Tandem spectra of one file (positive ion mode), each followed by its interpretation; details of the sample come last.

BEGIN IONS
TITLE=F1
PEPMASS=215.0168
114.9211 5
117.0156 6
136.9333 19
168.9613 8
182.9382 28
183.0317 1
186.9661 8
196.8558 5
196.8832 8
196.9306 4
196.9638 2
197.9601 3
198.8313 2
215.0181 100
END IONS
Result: Likely inorganic or metal-containing ion. Estimated probability 0.65. tR 2.9 min.

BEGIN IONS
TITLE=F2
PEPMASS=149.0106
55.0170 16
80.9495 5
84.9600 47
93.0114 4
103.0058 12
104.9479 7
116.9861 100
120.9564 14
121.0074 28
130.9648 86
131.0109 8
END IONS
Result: Likely inorganic or metal-containing ion. Estimated probability 0.80. tR 2.9 min.

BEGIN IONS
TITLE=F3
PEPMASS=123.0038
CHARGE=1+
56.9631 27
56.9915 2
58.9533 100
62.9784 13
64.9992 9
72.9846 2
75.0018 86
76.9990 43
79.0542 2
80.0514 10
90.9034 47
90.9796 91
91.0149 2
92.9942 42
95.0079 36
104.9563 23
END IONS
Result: Likely inorganic or metal-containing ion. A better scan would help confirm this. Estimated probability 0.78. tR 2.9 min.

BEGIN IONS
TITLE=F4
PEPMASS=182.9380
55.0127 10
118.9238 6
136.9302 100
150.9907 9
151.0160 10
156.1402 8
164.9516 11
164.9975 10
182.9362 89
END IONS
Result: Likely inorganic or metal-containing ion. A better scan would help confirm this. Estimated probability 0.77. tR 3.0 min.

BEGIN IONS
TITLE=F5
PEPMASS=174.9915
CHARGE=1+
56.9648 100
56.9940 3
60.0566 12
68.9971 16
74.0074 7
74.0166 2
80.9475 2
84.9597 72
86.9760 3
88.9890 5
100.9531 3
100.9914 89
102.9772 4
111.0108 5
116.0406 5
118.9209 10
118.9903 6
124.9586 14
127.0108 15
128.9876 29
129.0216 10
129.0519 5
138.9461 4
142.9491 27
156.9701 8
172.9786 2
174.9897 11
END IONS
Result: Likely inorganic or metal-containing ion. Estimated probability 0.80. tR 3.0 min.

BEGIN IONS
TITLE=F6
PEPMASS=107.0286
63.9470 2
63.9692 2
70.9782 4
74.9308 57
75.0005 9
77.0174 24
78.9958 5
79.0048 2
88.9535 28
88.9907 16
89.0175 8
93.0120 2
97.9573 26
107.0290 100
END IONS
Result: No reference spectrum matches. Formula: undetermined. Precursor loses H2O to 89.0175, CH2O to 77.0174. tR 3.0 min.

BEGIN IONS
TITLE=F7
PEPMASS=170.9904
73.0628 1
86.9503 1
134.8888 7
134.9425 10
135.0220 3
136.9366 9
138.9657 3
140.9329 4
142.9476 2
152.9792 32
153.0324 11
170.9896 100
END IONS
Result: Tentatively dihydroxyfumaric acid, O=C(O)C(O)=C(O)C(=O)O (C4H4O6, [M+Na]+). tR 3.1 min.

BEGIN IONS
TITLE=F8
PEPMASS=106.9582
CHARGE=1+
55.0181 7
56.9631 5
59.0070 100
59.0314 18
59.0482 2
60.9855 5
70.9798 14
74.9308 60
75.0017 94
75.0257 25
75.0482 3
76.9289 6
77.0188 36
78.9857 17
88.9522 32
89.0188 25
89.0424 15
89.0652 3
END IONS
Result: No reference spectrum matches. Formula: undetermined. Precursor loses CH4O to 74.9308. tR 3.1 min.

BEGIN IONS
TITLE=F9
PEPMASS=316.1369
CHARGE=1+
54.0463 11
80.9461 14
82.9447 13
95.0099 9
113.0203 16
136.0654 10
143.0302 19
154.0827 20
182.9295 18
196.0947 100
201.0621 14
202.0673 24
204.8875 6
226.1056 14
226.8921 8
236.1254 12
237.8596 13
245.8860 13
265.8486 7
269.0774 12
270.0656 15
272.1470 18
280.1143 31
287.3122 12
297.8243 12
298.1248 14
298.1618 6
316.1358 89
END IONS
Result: Best ion formula, uncertain: C12H23NNaO7+. This ion alone may not settle the call. tR 3.1 min.

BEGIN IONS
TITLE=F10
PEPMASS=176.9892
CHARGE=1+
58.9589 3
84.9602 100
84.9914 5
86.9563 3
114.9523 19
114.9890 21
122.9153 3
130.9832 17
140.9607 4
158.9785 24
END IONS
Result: Likely inorganic or metal-containing ion. Estimated probability 0.80. tR 3.1 min.

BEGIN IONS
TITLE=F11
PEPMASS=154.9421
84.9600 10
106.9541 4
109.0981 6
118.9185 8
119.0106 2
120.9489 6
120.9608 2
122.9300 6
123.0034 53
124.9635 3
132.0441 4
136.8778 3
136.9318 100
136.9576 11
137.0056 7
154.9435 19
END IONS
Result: Likely inorganic or metal-containing ion. Estimated probability 0.80. tR 3.2 min.

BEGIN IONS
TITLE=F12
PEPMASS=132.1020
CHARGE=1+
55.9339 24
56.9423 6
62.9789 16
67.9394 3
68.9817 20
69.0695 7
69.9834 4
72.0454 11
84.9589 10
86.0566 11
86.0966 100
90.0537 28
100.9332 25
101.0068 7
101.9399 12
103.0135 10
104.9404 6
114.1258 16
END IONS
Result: C6H14NO2+; most likely C6H13NO2 as [M+H]+. No structure assigned. tR 3.3 min.

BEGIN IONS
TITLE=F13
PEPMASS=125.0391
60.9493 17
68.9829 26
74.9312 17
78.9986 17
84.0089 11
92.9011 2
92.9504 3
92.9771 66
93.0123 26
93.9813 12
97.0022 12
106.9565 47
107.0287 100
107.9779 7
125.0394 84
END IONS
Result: Reads as aluminium adduct ion (AlC2H10O4+). Estimated probability 0.79. tR 3.3 min.

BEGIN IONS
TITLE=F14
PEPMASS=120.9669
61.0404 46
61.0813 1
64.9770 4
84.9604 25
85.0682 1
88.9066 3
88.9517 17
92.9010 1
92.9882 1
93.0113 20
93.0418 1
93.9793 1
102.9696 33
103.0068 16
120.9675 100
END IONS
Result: Likely inorganic or metal-containing ion. Estimated probability 0.80. tR 3.3 min.

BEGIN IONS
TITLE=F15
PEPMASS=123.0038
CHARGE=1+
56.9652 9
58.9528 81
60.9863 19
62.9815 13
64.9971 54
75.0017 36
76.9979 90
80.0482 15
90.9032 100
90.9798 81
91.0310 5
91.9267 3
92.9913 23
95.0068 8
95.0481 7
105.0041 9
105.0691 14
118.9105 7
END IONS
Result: Likely inorganic or metal-containing ion. A better scan would help confirm this. Estimated probability 0.78. tR 3.4 min.

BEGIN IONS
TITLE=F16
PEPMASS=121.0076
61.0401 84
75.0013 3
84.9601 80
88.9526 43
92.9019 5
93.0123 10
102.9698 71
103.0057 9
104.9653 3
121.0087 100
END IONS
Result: Likely inorganic or metal-containing ion. Estimated probability 0.80. tR 3.5 min.

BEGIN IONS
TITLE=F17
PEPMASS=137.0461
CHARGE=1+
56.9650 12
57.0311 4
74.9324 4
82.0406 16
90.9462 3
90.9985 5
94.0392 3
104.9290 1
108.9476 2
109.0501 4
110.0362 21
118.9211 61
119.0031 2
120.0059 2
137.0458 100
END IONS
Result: Best ion formula, uncertain: C5H5N4O+. This spectrum alone may not be enough to confirm it. tR 3.5 min.

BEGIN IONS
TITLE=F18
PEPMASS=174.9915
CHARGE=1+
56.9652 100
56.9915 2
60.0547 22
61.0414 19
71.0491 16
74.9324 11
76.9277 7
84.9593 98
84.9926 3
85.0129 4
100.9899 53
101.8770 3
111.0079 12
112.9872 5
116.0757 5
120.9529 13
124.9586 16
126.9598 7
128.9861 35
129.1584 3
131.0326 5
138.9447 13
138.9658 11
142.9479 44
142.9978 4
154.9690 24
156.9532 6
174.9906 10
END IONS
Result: Likely inorganic or metal-containing ion. Estimated probability 0.65. tR 3.5 min.

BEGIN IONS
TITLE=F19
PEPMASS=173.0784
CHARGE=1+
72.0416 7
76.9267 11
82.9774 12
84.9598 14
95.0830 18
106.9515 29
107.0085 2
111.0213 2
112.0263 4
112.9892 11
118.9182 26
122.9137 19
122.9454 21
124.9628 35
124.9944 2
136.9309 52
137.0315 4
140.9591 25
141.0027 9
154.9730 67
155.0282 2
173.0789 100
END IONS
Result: Likely inorganic or metal-containing ion. A better scan would help confirm this. Estimated probability 0.75. tR 3.6 min.

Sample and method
Species: Mus musculus
Instrument: 6545 Q-TOF LC/MS
Study design: Bronchoalveolar lavage fluid from mice with or without induced acute respiratory distress syndrome (ARDS) was profiled by untargeted LC-MS/MS. ARDS mice received sham, LPS, or engineered extracellular vesicles (IL4 or IL10) treatments, compared with healthy controls.
Material: bronchoalveolar lavage fluid
Health: healthy
Latitude and longitude as deposited: 40.00 N, 83.02 W
Treatment: no ARDS, untreated
Extract: chloroform-methanol-water (1:3:1)
Study: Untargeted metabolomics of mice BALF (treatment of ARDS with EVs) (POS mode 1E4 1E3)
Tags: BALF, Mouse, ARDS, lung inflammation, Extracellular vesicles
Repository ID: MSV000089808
